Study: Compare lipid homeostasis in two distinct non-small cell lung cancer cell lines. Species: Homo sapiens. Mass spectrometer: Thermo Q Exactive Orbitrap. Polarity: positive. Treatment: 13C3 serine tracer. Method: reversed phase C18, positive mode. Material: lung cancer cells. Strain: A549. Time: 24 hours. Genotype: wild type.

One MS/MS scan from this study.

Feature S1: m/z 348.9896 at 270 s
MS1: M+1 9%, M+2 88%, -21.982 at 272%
- 57.0344 (326) "C3H5O+"
- 76.8831 (365)
- 178.8822 (434)
- 272.9813 (839)
- 348.9904 (1000) "C9H18Cl3NaO4P+ precursor"
Result: Best ion formula, uncertain: C9H18Cl3NaO4P+. This ion alone may not settle the call. (p = 0.78)
